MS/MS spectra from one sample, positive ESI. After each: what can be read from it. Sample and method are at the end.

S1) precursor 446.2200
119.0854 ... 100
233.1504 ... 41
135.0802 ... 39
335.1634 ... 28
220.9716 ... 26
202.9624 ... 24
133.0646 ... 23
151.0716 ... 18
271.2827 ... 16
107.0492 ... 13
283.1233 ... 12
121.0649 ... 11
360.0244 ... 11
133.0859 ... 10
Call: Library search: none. No confident formula. Small ions: 135.0802 C9H11O+, 133.0859 C6H13O3+, 121.0649 C8H9O+, 119.0854 C9H11+, 107.0492 C7H7O+. Retention 11.7 min.

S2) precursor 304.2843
304.2847 ... 100 (C17H38NO3+ precursor)
122.0812 ... 28 (C4H12NO3+ loss of C13H26)
256.2634 ... 6 (C16H34NO+ loss of CH4O2)
118.0863 ... 2 (C5H12NO2+ loss of C12H26O)
286.2739 ... 2 (C17H36NO2+ loss of H2O)
247.1331 ... 1
191.0701 ... 1
102.0550 ... 1
Call: Tentatively N,N-bis(2-hydroxyethyl)tridecan-1-amine oxide, CCCCCCCCCCCCC[N+]([O-])(CCO)CCO or a related isomer (C17H37NO3, [M+H]+). Class: Organonitrogen compounds. Estimated probability 0.69. Retention 12.7 min.
Candidates for C17H37NO3 [M+H]+, with the chance of each: 0.69 N,N-bis(2-hydroxyethyl)tridecan-1-amine oxide, CCCCCCCCCCCCC[N+]([O-])(CCO)CCO | 0.31 not listed

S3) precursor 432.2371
191.1064 ... 100 (C12H15O2+)
361.2704 ... 22
265.1792 ... 14 (C16H25O3+ loss of C8H9NO3)
279.1923 ... 12
362.2731 ... 11
233.1505 ... 11
135.0802 ... 7 (C9H11O+)
98.9840 ... 7
209.1161 ... 5 (C12H17O3+)
173.0954 ... 4 (C12H13O+)
206.1665 ... 4
173.0801 ... 4
191.1450 ... 4
371.1593 ... 4
Call: Tentatively CC(C)(c1ccc(OCC(O)COCC2CO2)cc1)c1ccc(OCC2CO2)cc1 or a related isomer (C24H30O6, [M+NH4]+). Class: Benzene and substituted derivatives. Estimated probability 0.51. Retention 12.6 min.
Candidates for C24H30O6 [M+NH4]+, with the chance of each: 0.14 CC(C)(c1ccc(OCC(O)COCC2CO2)cc1)c1ccc(OCC2CO2)cc1 | 0.86 not listed

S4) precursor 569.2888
135.0802 ... 100 (C9H11O+)
285.1481 ... 21 (C18H21O3+)
325.1795 ... 21 (C21H25O3+)
173.0959 ... 11 (C12H13O+)
133.0647 ... 8 (C9H9O+)
107.0491 ... 6 (C7H7O+)
191.1064 ... 3
Call: Tentatively CC(C)(c1ccc(O)cc1)c1ccc(OCC(O)COc2ccc(C(C)(C)c3ccc(OCC4CO4)cc3)cc2)cc1 or a related isomer (C36H40O6, [M+H]+). Class: Benzene and substituted derivatives. Estimated probability 0.51. Retention 12.7 min.
Candidates for C36H40O6 [M+H]+, with the chance of each: 0.30 CC1(C)c2ccc(cc2)OCC(O)COc2ccc(cc2)C(C)(C)c2ccc(cc2)OCC(O)COc2ccc1cc2 | 0.25 CC(C)(c1ccc(O)cc1)c1ccc(OCC(O)COc2ccc(C(C)(C)c3ccc(OCC4CO4)cc3)cc2)cc1 | 0.45 not listed

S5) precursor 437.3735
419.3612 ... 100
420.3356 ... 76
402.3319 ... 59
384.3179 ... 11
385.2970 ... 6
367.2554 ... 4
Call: Ion formula probably C26H49N2O3+. This scan alone may not settle the call. Retention 13.1 min.

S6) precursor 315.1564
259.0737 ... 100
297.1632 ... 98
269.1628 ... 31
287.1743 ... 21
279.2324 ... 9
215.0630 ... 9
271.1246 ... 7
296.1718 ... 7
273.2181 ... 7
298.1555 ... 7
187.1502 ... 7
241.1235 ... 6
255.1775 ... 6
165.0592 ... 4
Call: Ion formula probably C17H24NaO4+. This ion alone may not settle the call. Much of the strong signal is not assigned to this ion. Retention 12.4 min.

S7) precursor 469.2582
135.0802 ... 100 (C9H11O+)
267.1375 ... 63 (C18H19O2+)
119.0854 ... 32 (C9H11+)
321.1305 ... 20
111.0440 ... 5 (C6H7O2+)
107.0490 ... 4 (C7H7O+)
133.0647 ... 3
Call: Ion formula probably C28H37O6+. This scan alone may not settle the call. Estimated probability 0.76. Retention 12.0 min.

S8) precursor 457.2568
161.1321 ... 100 (C12H17+)
119.0853 ... 63 (C9H11+)
133.1010 ... 43 (C10H13+)
135.0801 ... 10 (C9H11O+)
121.1010 ... 5 (C9H13+)
173.0957 ... 5 (C12H13O+)
Call: Ion formula probably C27H37O6+. This scan alone may not settle the call. Estimated probability 0.69. Retention 13.0 min.

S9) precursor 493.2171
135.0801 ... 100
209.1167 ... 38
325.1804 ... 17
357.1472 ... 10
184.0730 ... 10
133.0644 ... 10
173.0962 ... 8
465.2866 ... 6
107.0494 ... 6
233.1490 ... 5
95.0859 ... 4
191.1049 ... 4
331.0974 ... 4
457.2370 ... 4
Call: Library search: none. No confident formula. Small ions: 135.0801 C9H11O+, 107.0494 C7H7O+. Retention 12.5 min.

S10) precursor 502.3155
119.0854 ... 100 (C9H11+)
121.0285 ... 76 (C7H5O2+)
409.1068 ... 47
221.1185 ... 29
133.0858 ... 26
107.0500 ... 24 (C7H7O+)
133.0665 ... 17
135.0794 ... 16 (C9H11O+)
359.3471 ... 14
362.4472 ... 12
246.2132 ... 12
266.9159 ... 11
95.9736 ... 11
227.1184 ... 11
Call: Ion formula probably C29H44NO6+. This scan alone may not settle the call. Estimated probability 0.69. Retention 12.1 min.

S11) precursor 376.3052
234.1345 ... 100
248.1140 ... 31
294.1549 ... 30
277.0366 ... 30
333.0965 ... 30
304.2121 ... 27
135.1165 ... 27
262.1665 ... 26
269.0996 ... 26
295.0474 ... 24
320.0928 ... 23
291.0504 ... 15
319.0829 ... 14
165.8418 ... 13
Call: Ion formula probably C20H42NO5+. This scan alone may not settle the call. Retention 11.8 min.

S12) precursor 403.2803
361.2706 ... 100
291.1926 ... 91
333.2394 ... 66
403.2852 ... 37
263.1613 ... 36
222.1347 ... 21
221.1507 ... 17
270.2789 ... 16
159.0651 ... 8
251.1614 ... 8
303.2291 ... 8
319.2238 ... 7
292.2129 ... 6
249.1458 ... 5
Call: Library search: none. No confident formula. Mass differences fit C2H2O to 361.2706. Retention 12.9 min.

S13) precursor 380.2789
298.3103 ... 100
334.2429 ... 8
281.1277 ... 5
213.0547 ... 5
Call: Ion formula probably C22H38NO4+. This scan alone may not settle the call. Much of the strong signal is not assigned to this ion. Retention 13.1 min.

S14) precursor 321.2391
251.1613 ... 100 (C13H24NaO3+ loss of C5H10)
151.0725 ... 71 (C7H12NaO2+ loss of C11H22O)
221.1507 ... 63 (C12H22NaO2+ loss of C6H12O)
321.2394 ... 50 (C18H34NaO3+ precursor)
233.1508 ... 20 (C13H22NaO2+ loss of C5H12O)
161.0959 ... 15
303.2291 ... 11 (C18H32NaO2+ loss of H2O)
133.0647 ... 6
303.1372 ... 4
111.0440 ... 3
291.2289 ... 3
Call: Ion formula probably C18H34NaO3+. The call may need more than this one scan. Estimated probability 0.62. Retention 11.7 min.

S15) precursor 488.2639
119.0853 ... 100 (C9H11+)
135.0801 ... 17 (C9H11O+)
120.0885 ... 14
452.3418 ... 13
133.0650 ... 11 (C9H9O+)
432.1410 ... 9
451.3372 ... 7
133.0855 ... 6
229.1059 ... 5 (C11H17O5+)
304.2811 ... 5
371.0771 ... 5
304.2339 ... 4
221.1464 ... 4
101.9808 ... 4
Call: Ion formula probably C27H38NO7+. This scan alone may not settle the call. Estimated probability 0.72. Retention 12.4 min.

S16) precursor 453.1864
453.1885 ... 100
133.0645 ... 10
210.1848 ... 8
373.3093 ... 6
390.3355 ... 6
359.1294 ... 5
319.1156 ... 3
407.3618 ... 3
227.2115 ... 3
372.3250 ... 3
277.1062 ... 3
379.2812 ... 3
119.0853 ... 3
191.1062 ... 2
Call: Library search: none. No confident formula. Small ions: 119.0853 C9H11+. Retention 12.0 min.

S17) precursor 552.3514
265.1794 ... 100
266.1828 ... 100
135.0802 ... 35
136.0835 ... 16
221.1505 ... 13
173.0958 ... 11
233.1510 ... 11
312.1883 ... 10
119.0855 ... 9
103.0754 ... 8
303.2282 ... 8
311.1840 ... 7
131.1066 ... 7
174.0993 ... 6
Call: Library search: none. No confident formula. Small ions: 135.0802 C9H11O+, 131.1066 C7H15O2+, 119.0855 C9H11+, 103.0754 C5H11O2+. Retention 11.7 min.

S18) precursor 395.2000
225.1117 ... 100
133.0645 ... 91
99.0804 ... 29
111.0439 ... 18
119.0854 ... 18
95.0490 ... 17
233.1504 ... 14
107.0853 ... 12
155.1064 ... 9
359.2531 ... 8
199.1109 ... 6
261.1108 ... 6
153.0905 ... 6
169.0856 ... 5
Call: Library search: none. Candidate ion formulas, none certain: C20H31N2O4S+ 0.14. Small ions: 155.1064 C9H15O2+, 119.0854 C9H11+, 111.0439 C6H7O2+, 107.0853 C8H11+, 99.0804 C6H11O+, 95.0490 C6H7O+. Retention 12.1 min.

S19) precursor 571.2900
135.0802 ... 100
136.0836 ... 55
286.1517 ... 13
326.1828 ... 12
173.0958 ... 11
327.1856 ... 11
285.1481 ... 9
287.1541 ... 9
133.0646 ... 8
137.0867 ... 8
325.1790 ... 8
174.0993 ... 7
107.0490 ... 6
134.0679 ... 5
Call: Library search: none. No confident formula. Small ions: 135.0802 C9H11O+, 107.0490 C7H7O+. Retention 12.8 min.

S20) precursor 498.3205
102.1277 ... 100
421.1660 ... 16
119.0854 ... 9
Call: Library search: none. No confident formula. Small ions: 119.0854 C9H11+, 102.1277 C6H16N+. Retention 12.6 min.

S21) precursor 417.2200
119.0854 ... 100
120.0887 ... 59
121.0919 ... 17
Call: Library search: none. Candidate ion formulas, none certain: C23H33N2O3S+ 0.40. Small ions: 119.0854 C9H11+. Retention 12.1 min.

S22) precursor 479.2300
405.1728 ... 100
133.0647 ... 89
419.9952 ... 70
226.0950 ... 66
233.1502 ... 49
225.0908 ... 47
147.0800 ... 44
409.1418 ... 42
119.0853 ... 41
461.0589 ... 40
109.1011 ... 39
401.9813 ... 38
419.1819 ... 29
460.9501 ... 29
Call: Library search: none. No confident formula. Small ions: 119.0853 C9H11+, 109.1011 C8H13+. Retention 13.1 min.

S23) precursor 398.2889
119.0853 ... 100 (C9H11+)
120.0887 ... 52
133.0646 ... 14 (C9H9O+)
134.0679 ... 11
200.1140 ... 4
Call: Ion formula probably C22H40NO5+. This scan alone may not settle the call. Estimated probability 0.83. Retention 12.1 min.

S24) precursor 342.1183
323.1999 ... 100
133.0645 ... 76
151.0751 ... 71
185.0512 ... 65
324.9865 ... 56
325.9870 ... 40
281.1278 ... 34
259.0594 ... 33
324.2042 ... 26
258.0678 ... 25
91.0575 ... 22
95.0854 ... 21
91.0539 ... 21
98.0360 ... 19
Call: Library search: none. No confident formula. Small ions: 95.0854 C7H11+, 91.0539 C7H7+. Possible markers: 91.0539 (benzyl or tropylium). Retention 12.3 min.

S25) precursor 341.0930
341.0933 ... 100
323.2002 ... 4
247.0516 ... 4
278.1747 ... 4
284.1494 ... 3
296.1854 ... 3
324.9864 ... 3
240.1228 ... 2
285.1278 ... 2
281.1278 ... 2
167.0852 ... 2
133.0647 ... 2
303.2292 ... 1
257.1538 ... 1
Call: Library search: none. No confident formula. Retention 13.3 min.

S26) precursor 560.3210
191.1064 ... 100 (C12H15O2+)
173.0959 ... 71 (C12H13O+)
111.0439 ... 46 (C6H7O2+)
129.0544 ... 40 (C6H9O3+)
185.0807 ... 24 (C9H13O4+)
185.1168 ... 19 (C10H17O3+)
119.0855 ... 14 (C9H11+)
101.0596 ... 12 (C5H9O2+)
334.2426 ... 7
323.1625 ... 7 (C21H23O3+)
305.1535 ... 6 (C21H21O2+)
261.1834 ... 4
187.1122 ... 4 (C13H15O+)
243.1741 ... 4 (C17H23O+)
Call: Likely formula C31H42O8 ([M+NH4]+, ion C31H46NO8+). Class: Benzene and substituted derivatives. Estimated probability 0.72. Retention 12.5 min.

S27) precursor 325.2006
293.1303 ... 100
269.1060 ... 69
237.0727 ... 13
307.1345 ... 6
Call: Ion formula probably C18H29O5+. This scan alone may not settle the call. Much of the strong signal is not assigned to this ion. Retention 11.8 min.

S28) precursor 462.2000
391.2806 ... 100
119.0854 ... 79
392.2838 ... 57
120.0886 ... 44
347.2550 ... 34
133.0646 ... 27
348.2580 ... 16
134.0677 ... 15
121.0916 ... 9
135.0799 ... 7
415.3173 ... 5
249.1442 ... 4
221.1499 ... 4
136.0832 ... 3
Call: Ion formula probably C26H28N3O5+. This scan alone may not settle the call. Retention 12.9 min.

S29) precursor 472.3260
249.1482 ... 100 (C15H21O3+)
219.1741 ... 55 (C15H23O+)
133.0647 ... 49 (C9H9O+)
193.0858 ... 47 (C11H13O3+)
119.0853 ... 40 (C9H11+)
103.0389 ... 34 (C4H7O3+)
197.1170 ... 33 (C11H17O3+)
202.0830 ... 29
339.1798 ... 28
306.1786 ... 26
103.0750 ... 20 (C5H11O2+)
391.2456 ... 19
135.0802 ... 18 (C9H11O+)
120.0891 ... 17
Call: Ion formula probably C25H46NO7+. The call may need more than this one scan. Estimated probability 0.68. Retention 11.8 min.
Candidates for C25H42O7 [M+NH4]+, with the chance of each: 0.11 CCCCCCCCCc1ccc(OCCOCCOCCOCCOCC(=O)O)cc1 | 0.89 not listed

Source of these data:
Organism or sample type: Homo sapiens
Instrument: LTQ Orbitrap Velos
Preparation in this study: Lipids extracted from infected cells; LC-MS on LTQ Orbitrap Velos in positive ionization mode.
Run details: time: 60 h post-infection; material: cells; dose: MOI 5; treatment: icSARS-CoV infection; strain: 2B4; method: lipidomics, positive ionization, LTQ Orbitrap Velos
Study: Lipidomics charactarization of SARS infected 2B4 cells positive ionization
